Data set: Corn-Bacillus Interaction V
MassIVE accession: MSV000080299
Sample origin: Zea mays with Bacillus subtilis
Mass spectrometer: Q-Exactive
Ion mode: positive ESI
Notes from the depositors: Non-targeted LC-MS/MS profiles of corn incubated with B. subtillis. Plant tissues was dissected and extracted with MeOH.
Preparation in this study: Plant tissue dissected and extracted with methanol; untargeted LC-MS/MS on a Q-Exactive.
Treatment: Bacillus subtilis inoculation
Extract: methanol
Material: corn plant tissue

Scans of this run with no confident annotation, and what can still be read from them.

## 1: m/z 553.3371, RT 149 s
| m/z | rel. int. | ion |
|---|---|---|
| 86.0972 | 12 | C5H12N+ |
| 120.0816 | 5 | C8H10N+ |
| 126.0557 | 4 | C6H8NO2+ |
| 200.1394 | 19 | C9H18N3O2+ |
| 229.1548 | 64 | C11H21N2O3+ |
| 230.1599 | 6 |  |
| 326.2072 | 100 | C16H28N3O4+ |
| 327.2114 | 20 |  |
ID: Likely formula C26H44N6O7 ([M+H]+, ion C26H45N6O7+). Class: Polypeptides. Estimated probability 0.89.
Candidates for C26H44N6O7 [M+H]+, with the chance of each: CCC(C)C(NC(=O)C(N)CC(N)=O)C(=O)N1CCCC1C(=O)N1CCCC1C(=O)NC(CC(C)C)C(=O)O, p=0.47; none of these, p=0.53

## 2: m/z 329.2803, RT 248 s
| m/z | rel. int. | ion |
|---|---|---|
| 80.9486 | 7 |  |
| 81.0710 | 5 |  |
| 84.0809 | 100 | C5H10N+ |
| 87.9723 | 4 |  |
| 90.9766 | 42 |  |
| 95.0861 | 6 | C7H11+ |
| 115.1365 | 4 |  |
| 121.0309 | 4 |  |
| 124.0870 | 45 |  |
| 129.1025 | 56 | C6H13N2O+ |
| 130.0861 | 40 | C6H12NO2+ (C12H25NO lost) |
| 130.1069 | 6 |  |
| 134.0538 | 5 |  |
| 137.9792 | 5 |  |
| 138.8159 | 4 |  |
| 142.1526 | 5 |  |
| 147.1151 | 25 |  |
| 148.0890 | 10 |  |
| 149.9022 | 4 |  |
| 165.1156 | 27 | C10H15NO+• |
| 166.0985 | 9 |  |
| 207.1246 | 52 |  |
| 220.9380 | 25 |  |
| 256.3244 | 6 |  |
| 278.2675 | 5 |  |
| 329.2792 | 54 | C18H37N2O3+ (precursor) |
ID: [M+H]+ of C18H36N2O3; a weak lead is Lys-C12:0, CCCCCCCCCCCC(=O)NC(CCCCN)C(=O)O or something close to it. Class: Carboxylic acids and derivatives. Estimated probability 0.58.
Candidates for C18H36N2O3 [M+H]+, with the chance of each: Lys-C12:0, CCCCCCCCCCCC(=O)NC(CCCCN)C(=O)O, p=0.20; Lauroyl Lysine, CCCCCCCCCCCC(=O)NCCCCC(N)C(=O)O, p=0.10; none of these, p=0.70

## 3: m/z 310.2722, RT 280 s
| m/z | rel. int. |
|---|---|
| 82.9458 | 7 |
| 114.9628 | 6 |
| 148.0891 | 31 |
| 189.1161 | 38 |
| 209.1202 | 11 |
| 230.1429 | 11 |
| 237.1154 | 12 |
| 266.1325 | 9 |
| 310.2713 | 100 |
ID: Tentative composition C17H37NNaO2+. Another ion of the same compound would help confirm this.

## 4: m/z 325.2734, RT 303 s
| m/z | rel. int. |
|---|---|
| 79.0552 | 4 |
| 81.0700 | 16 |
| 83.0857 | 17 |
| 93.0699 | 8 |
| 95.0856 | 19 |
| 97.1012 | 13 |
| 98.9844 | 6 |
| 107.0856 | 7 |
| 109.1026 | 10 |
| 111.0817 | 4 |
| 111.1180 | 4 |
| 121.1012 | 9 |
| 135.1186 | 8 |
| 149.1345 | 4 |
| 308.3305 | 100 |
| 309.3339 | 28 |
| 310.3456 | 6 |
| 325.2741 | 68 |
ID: Tentative composition C20H37O3+.

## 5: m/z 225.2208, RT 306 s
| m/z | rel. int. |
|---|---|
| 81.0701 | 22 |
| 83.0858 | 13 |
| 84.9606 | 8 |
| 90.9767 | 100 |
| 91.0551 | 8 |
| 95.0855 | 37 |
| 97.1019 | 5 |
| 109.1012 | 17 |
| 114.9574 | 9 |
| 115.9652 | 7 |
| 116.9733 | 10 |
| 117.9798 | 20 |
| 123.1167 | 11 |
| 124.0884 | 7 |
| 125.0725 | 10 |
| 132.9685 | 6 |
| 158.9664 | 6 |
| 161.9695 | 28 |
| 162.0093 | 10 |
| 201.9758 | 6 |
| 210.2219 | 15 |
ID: Tentative composition C15H29O+. This spectrum alone may not be enough to confirm it. Much of the strong signal is not assigned to this ion.

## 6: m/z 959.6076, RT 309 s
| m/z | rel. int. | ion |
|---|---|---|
| 81.0700 | 5 | C6H9+ |
| 95.0856 | 7 | C7H11+ |
| 155.0105 | 6 | C3H8O5P+ |
| 308.2938 | 9 | C20H38NO+ |
| 339.2896 | 100 | C21H39O3+ |
| 340.2931 | 26 |  |
| 419.2547 | 5 |  |
| 462.2976 | 20 | C23H45NO6P+ |
| 463.3006 | 6 |  |
| 480.3086 | 25 | C23H47NO7P+ |
| 481.3128 | 8 |  |
ID: Tentative composition C46H93N2O14P2+. Estimated probability 0.78.

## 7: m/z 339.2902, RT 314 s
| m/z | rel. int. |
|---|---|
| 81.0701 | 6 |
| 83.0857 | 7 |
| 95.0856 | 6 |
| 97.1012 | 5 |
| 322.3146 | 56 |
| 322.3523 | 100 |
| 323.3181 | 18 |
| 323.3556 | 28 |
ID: Ion formula C21H39O3+; adduct and structure open. This scan alone may not settle the call. Much of the strong signal is not assigned to this ion.

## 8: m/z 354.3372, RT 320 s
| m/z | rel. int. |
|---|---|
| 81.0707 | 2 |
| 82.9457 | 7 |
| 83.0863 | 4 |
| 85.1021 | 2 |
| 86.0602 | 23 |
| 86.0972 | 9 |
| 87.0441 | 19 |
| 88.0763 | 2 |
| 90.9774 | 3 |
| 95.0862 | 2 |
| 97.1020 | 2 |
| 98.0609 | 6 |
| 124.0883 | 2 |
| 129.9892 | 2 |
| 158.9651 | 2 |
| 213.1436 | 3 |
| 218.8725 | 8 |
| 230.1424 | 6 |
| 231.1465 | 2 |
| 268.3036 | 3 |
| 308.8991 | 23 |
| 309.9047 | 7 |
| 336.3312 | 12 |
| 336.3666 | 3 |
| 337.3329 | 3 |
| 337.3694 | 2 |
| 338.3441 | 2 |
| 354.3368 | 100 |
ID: [M+H]+ of C22H43NO2; a weak lead is 4-[[(Z)-octadec-9-enyl]amino]butanoic acid, CCCCCCCCC=CCCCCCCCCNCCCC(=O)O or something close to it.
